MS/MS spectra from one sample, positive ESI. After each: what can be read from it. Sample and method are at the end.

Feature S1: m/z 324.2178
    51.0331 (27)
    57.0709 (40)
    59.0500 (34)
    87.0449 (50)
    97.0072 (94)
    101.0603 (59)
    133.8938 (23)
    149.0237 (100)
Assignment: Ion C18H30NO4+, likely [M+NH4]+ of C18H26O4; structure open. Likely class: Benzene and substituted derivatives. It comes off at 33.8 min. Collision energy 27.5.
Peaks:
- 57.0709 = C4H9+
- 59.0500 = C3H7O+
- 87.0449 = C4H7O2+
- 101.0603 = C5H9O2+
- 149.0237 = C8H5O3+
Candidates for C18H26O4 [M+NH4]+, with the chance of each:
- 16% 2-O-heptyl 1-O-propyl benzene-1,2-dicarboxylate, CCCCCCCOC(=O)c1ccccc1C(=O)OCCC
- 6% CCCOC(=O)c1ccccc1C(=O)OC(C(C)C)C(C)C
- 5% 4-O-heptyl 1-O-propyl benzene-1,4-dicarboxylate, CCCCCCCOC(=O)c1ccc(C(=O)OCCC)cc1
- 3% 3-O-heptyl 1-O-propyl benzene-1,3-dicarboxylate, CCCCCCCOC(=O)c1cccc(C(=O)OCCC)c1
- 70% something else

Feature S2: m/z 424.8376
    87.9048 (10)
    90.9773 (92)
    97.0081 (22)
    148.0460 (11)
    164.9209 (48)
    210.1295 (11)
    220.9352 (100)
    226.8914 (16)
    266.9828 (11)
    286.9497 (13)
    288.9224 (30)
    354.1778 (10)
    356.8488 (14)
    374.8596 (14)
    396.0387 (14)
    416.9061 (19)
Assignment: Reads as inorganic or metal-containing ion. The spectrum may be mixed. It comes off at 33.7 min. Collision energy 27.5.

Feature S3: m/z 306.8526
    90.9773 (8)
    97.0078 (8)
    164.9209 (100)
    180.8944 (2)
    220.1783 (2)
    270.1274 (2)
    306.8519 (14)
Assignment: Reads as inorganic or metal-containing ion. It comes off at 33.7 min. Collision energy 27.5.

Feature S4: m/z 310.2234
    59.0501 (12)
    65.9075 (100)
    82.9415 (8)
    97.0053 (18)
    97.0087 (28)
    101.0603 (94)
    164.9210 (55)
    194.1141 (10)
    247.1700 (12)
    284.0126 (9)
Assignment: Low-mass fragments fit 101.0603 C5H9O2+, 59.0501 C3H7O+. No formula scored well. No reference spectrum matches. It comes off at 33.7 min. Collision energy 27.5.

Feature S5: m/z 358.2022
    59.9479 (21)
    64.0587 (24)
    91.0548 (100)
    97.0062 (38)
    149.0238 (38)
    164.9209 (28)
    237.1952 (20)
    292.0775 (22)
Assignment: Best ion formula, uncertain: C21H28NO4+. Some main peaks are unassigned, so the spectrum may be mixed. It comes off at 33.8 min. Collision energy 27.5.

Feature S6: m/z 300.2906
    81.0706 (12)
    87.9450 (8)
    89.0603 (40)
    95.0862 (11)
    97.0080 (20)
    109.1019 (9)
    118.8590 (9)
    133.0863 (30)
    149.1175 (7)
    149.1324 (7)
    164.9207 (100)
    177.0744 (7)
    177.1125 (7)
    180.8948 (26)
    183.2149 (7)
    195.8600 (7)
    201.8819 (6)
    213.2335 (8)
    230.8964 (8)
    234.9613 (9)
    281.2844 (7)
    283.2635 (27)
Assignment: Best ion formula, uncertain: C18H38NO2+. Some main peaks are unassigned, so the spectrum may be mixed. The spectrum may be mixed. It comes off at 33.7 min. Collision energy 27.5.

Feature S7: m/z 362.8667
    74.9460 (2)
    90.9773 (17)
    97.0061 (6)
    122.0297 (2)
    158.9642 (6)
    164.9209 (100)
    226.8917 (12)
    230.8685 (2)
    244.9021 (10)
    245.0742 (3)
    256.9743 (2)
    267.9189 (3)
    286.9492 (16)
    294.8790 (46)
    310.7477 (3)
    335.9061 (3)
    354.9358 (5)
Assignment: Reads as inorganic or metal-containing ion. It comes off at 33.8 min. Collision energy 27.5.

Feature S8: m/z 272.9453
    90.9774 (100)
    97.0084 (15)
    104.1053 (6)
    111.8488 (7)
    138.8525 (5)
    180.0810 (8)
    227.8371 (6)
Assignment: Reads as inorganic or metal-containing ion. The spectrum may be mixed. It comes off at 33.8 min. Collision energy 27.5.

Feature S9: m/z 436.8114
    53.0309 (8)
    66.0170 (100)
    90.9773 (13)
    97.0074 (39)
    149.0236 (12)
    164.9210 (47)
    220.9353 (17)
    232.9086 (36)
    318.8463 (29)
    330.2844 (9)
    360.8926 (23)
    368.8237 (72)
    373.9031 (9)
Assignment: Reads as inorganic or metal-containing ion. The spectrum may be mixed. It comes off at 33.7 min. Collision energy 27.5.

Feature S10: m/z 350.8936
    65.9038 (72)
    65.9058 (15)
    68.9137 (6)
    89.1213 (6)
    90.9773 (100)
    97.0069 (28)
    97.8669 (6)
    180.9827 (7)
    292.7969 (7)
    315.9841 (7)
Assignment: Reads as inorganic or metal-containing ion. It comes off at 33.8 min. Collision energy 27.5.

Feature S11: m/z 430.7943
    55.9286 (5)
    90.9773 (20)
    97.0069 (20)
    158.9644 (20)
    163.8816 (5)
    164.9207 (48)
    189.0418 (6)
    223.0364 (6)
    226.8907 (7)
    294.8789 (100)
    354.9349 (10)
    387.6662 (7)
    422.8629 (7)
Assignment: Reads as inorganic or metal-containing ion. The spectrum may be mixed. It comes off at 33.8 min. Collision energy 27.5.

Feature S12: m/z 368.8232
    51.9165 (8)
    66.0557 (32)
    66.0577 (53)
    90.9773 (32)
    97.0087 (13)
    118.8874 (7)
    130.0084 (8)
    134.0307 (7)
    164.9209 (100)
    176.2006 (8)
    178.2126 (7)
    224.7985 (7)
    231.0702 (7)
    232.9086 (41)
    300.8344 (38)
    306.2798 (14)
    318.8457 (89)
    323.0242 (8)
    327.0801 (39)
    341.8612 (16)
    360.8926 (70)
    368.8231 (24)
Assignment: Reads as inorganic or metal-containing ion. It comes off at 33.7 min. Collision energy 27.5.

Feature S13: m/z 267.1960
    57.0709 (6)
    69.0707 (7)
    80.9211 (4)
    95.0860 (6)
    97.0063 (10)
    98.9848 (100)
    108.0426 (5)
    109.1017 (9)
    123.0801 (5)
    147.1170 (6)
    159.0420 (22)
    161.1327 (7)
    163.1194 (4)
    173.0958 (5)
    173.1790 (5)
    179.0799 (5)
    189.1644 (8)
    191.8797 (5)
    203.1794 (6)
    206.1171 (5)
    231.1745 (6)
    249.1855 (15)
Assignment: Ion C16H27O3+, likely [M+H]+ of C16H26O3; structure open. Some main peaks are unassigned, so the spectrum may be mixed. The spectrum may be mixed. It comes off at 33.8 min. Collision energy 27.5.

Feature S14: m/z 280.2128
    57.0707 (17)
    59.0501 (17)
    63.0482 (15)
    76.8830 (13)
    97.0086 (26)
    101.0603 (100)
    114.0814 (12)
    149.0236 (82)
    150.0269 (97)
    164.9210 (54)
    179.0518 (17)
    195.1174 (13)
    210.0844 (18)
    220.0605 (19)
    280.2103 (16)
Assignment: Best ion formula, uncertain: C13H30NO5+. The spectrum may be mixed. It comes off at 33.7 min. Collision energy 27.5.

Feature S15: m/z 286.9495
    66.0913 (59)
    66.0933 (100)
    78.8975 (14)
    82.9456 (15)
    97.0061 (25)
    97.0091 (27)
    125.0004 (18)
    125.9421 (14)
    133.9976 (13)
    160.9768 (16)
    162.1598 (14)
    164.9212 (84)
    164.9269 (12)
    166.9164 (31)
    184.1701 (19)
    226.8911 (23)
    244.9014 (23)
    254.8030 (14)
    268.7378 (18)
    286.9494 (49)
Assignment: Reads as inorganic or metal-containing ion. A better scan would help confirm this. It comes off at 33.8 min. Collision energy 27.5.

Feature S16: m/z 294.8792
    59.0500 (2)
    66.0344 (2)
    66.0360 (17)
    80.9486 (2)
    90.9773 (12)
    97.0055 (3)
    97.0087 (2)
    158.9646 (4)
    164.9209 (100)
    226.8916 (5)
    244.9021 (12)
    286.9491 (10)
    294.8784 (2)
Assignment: Reads as inorganic or metal-containing ion. It comes off at 33.8 min. Collision energy 27.5.

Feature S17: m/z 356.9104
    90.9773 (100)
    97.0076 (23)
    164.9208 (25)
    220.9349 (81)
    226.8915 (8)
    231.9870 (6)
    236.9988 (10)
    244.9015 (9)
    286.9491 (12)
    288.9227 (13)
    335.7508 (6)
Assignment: Reads as inorganic or metal-containing ion. A better scan would help confirm this. It comes off at 33.7 min. Collision energy 27.5.

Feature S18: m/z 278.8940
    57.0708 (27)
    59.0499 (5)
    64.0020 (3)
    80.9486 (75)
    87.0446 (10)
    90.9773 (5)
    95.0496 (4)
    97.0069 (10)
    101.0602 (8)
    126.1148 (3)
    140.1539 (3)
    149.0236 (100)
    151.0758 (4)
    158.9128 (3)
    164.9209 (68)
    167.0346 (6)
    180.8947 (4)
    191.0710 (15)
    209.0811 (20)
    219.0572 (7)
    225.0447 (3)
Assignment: Low-mass fragments fit 59.0499 C3H7O+, 57.0708 C4H9+. No formula scored well. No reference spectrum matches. The spectrum may be mixed. It comes off at 33.7 min. Collision energy 27.5.

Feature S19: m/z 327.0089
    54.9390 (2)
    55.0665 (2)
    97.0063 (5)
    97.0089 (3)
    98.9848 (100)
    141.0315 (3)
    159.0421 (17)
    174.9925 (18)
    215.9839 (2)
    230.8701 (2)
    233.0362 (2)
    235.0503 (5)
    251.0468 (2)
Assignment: Best ion formula, uncertain: C9H19Cl3O4P+. It comes off at 33.8 min. Collision energy 27.5.

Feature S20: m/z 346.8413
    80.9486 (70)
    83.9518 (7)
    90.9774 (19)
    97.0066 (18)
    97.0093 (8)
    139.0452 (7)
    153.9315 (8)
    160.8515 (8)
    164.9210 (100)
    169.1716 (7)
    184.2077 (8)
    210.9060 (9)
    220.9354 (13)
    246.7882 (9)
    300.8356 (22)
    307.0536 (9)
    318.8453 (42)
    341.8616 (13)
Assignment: Reads as inorganic or metal-containing ion. It comes off at 33.8 min. Collision energy 27.5.

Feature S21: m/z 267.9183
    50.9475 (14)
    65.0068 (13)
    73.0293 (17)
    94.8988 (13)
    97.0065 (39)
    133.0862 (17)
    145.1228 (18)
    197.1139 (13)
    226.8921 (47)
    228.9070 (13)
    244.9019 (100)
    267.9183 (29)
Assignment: Reads as inorganic or metal-containing ion. A better scan would help confirm this. It comes off at 33.8 min. Collision energy 27.5.

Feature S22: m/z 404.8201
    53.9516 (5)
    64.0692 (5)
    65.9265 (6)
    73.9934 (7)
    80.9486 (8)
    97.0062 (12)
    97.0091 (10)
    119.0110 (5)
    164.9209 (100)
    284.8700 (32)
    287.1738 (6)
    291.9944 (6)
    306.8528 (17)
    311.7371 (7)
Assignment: Reads as inorganic or metal-containing ion. It comes off at 33.7 min. Collision energy 27.5.

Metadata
Organism: Homo sapiens
Instrument: Thermo Q Exactive Orbitrap
Time: day 12
Method: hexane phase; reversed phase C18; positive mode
Treatment: adipogenic differentiation cocktail
Material: Adipocyte spheroids
Strain: TERT-hWA
Extract: hexane phase
Study: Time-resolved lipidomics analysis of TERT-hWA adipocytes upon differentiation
